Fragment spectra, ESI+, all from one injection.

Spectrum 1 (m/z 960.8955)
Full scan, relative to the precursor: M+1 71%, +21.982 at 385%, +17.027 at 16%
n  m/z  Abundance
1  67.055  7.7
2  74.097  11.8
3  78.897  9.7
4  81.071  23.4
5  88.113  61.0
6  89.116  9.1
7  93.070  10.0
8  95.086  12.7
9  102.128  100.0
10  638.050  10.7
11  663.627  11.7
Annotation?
Best ion formula, uncertain: C61H118NO6+. Observed at 16.8 min. Collision energy 40.
Peak assignments: 67.055 = C5H7+; 81.071 = C6H9+; 93.070 = C7H9+; 95.086 = C7H11+; 663.627 = C43H83O4+

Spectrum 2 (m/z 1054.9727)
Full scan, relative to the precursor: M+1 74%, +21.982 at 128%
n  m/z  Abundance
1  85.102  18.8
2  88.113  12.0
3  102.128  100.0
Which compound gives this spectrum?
Best ion formula, uncertain: C68H128NO6+. Likely class: Glycerolipids. Observed at 16.8 min. Collision energy 40.
Peak assignments: 85.102 = C6H13+

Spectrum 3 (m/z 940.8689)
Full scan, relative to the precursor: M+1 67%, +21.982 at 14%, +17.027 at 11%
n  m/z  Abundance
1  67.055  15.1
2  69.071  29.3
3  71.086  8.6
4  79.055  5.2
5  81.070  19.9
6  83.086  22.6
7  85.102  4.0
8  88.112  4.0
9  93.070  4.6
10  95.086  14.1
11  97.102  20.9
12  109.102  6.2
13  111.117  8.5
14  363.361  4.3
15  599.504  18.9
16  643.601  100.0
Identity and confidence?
Likely formula C61H110O5 ([M+NH4]+, ion C61H114NO5+). Likely class: Glycerolipids. Observed at 16.8 min. Collision energy 40.
Peak assignments: 67.055 = C5H7+; 69.071 = C5H9+; 71.086 = C5H11+; 79.055 = C6H7+; 81.070 = C6H9+; 83.086 = C6H11+; 85.102 = C6H13+; 93.070 = C7H9+; 95.086 = C7H11+; 97.102 = C7H13+; 109.102 = C8H13+; 111.117 = C8H15+; 363.361 = C25H47O+; 599.504 = C39H67O4+; 643.601 = C43H79O3+

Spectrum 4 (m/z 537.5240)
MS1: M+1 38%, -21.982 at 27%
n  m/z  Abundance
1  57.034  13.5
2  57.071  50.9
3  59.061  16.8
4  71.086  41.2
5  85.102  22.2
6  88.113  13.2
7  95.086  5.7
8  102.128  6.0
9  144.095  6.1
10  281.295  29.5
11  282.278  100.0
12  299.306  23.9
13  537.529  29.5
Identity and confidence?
Fragments with one fitting formula: 102.128 C6H16N+, 95.086 C7H11+, 88.113 C5H14N+, 85.102 C6H13+, 71.086 C5H11+, 59.061 C2H7N2+, 57.071 C4H9+, 57.034 C3H5O+. Observed at 16.8 min. Collision energy 40.

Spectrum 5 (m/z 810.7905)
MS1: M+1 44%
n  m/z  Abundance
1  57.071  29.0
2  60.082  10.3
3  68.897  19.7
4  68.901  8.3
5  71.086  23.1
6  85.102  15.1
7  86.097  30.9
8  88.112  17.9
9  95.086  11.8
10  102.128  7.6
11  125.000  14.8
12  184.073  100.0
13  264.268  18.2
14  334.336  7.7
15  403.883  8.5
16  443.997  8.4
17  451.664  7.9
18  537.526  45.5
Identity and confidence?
Fragments with one fitting formula: 102.128 C6H16N+, 95.086 C7H11+, 88.112 C5H14N+, 86.097 C5H12N+, 85.102 C6H13+, 71.086 C5H11+, 60.082 C3H10N+, 57.071 C4H9+. Observed at 16.8 min. Collision energy 40.

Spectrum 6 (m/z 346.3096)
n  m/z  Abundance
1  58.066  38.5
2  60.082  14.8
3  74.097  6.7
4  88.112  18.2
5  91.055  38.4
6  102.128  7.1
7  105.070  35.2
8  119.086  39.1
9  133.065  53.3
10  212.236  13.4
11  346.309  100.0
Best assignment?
Candidate ion formulas, none certain: C23H40NO+ (93% of fragment height). If right, neutral C23H39NO, [M+H]+. Under C23H40NO+: fragments: 133.065 C9H9O+, 119.086 C9H11+, 105.070 C8H9+, 102.128 C6H16N+, 91.055 C7H7+, 88.112 C5H14N+, 74.097 C4H12N+, 60.082 C3H10N+, 58.066 C3H8N+. The spectrum may be mixed. Observed at 16.8 min. Collision energy 40.

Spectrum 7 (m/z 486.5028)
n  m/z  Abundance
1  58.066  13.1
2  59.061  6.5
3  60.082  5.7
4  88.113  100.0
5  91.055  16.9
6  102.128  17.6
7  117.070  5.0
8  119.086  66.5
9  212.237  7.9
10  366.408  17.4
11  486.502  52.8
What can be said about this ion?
Candidate ion formulas, none certain: C34H64N+ (72% of fragment height). Under C34H64N+: fragments: 212.237 C14H30N+, 119.086 C9H11+, 117.070 C9H9+, 102.128 C6H16N+, 91.055 C7H7+, 88.113 C5H14N+, 60.082 C3H10N+, 58.066 C3H8N+. The spectrum may be mixed. Observed at 16.8 min. Collision energy 40.

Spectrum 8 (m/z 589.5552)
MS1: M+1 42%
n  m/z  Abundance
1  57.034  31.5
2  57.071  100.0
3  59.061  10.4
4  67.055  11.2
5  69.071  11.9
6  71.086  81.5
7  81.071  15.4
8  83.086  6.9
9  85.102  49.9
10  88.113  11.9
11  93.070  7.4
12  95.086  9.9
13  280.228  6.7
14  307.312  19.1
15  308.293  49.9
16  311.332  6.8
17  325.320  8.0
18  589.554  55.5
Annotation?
Composition C39H73O3+; not identified further. A better scan would help confirm this. Observed at 16.8 min. Collision energy 40.
Peak assignments: 57.034 = C3H5O+; 57.071 = C4H9+; 67.055 = C5H7+; 69.071 = C5H9+; 71.086 = C5H11+; 81.071 = C6H9+; 83.086 = C6H11+; 85.102 = C6H13+; 93.070 = C7H9+; 95.086 = C7H11+; 311.332 = C21H43O+; 589.554 = precursor

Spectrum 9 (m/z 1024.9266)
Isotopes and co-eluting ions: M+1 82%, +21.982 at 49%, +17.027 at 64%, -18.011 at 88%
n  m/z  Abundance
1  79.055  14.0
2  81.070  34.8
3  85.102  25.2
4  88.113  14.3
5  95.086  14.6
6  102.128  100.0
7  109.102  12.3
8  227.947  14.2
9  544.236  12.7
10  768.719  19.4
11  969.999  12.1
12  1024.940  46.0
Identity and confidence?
Best ion formula, uncertain: C66H122NO6+. Observed at 16.8 min. Collision energy 40.
Peak assignments: 79.055 = C6H7+; 81.070 = C6H9+; 85.102 = C6H13+; 95.086 = C7H11+; 109.102 = C8H13+; 1024.940 = precursor

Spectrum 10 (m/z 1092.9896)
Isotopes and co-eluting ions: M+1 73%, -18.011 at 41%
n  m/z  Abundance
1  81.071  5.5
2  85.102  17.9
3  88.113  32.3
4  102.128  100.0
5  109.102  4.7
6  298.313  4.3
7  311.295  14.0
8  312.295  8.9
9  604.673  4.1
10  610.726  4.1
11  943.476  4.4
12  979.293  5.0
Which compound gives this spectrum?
Fragments with one fitting formula: 102.128 C6H16N+, 88.113 C5H14N+, 85.102 C6H13+, 81.071 C6H9+. Observed at 16.8 min. Collision energy 40.

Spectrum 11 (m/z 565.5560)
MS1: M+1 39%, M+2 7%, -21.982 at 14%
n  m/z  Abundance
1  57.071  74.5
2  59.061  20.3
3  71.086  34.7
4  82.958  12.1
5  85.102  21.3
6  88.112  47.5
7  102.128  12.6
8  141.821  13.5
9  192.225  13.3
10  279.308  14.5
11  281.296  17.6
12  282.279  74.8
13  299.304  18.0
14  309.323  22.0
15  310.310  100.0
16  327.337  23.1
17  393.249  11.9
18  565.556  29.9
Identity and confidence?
Fragments with one fitting formula: 102.128 C6H16N+, 88.112 C5H14N+, 85.102 C6H13+, 71.086 C5H11+, 59.061 C2H7N2+, 57.071 C4H9+. Observed at 16.8 min. Collision energy 40.

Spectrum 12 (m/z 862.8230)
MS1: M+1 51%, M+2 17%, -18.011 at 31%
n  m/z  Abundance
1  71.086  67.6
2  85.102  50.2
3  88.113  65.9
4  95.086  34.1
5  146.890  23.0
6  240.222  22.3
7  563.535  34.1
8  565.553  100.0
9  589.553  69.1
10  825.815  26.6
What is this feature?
Composition C55H108NO5+; not identified further. Observed at 16.8 min. Collision energy 40.

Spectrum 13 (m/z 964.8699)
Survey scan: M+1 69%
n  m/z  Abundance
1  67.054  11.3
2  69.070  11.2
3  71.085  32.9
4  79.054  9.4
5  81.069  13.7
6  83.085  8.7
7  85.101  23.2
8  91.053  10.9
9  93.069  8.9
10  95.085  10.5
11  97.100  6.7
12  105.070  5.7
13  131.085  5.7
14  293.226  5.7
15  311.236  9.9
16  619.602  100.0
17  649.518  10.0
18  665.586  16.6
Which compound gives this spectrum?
Best ion formula, uncertain: C63H114NO5+. Observed at 16.8 min. Collision energy 40.
Peak assignments: 67.054 = C5H7+; 69.070 = C5H9+; 71.085 = C5H11+; 79.054 = C6H7+; 81.069 = C6H9+; 83.085 = C6H11+; 85.101 = C6H13+; 105.070 = C8H9+; 131.085 = C10H11+; 293.226 = C22H29+; 311.236 = C22H31O+; 619.602 = C41H79O3+; 665.586 = C45H77O3+

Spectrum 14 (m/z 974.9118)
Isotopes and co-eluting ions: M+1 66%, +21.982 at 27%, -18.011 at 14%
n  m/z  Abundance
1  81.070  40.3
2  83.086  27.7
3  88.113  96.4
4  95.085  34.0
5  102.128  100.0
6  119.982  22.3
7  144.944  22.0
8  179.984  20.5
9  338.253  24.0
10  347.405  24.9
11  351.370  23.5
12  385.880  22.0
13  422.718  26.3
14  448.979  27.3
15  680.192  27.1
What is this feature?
Best ion formula, uncertain: C62H120NO6+. Observed at 16.8 min. Collision energy 40.
Peak assignments: 81.070 = C6H9+; 83.086 = C6H11+; 95.085 = C7H11+; 338.253 = C16H36NO6+

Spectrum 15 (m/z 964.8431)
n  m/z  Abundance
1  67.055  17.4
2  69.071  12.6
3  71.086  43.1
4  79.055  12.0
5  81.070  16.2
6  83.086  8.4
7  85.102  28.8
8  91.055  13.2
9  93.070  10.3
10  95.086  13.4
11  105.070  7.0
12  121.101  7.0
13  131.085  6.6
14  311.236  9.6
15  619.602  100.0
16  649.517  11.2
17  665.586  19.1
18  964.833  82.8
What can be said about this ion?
Fragments with one fitting formula: 131.085 C10H11+, 121.101 C9H13+, 105.070 C8H9+, 95.086 C7H11+, 93.070 C7H9+, 91.055 C7H7+, 85.102 C6H13+, 83.086 C6H11+, 81.070 C6H9+, 79.055 C6H7+, 71.086 C5H11+, 69.071 C5H9+, 67.055 C5H7+. The spectrum may be mixed. Observed at 16.9 min. Collision energy 40.

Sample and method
Sample origin: Mus musculus
Mass spectrometer: Thermo Q Exactive Plus Orbitrap
This injection: treatment: sham surgery (control); time: 3 days post-surgery; method: positive ion mode, reversed phase C18; material: heart; genotype: Fgf21 floxed control (wild type); chromatography: Reversed phase; ACQUITY UPLC CSH C18 (100 x 2.1mm,1.7um)
Study: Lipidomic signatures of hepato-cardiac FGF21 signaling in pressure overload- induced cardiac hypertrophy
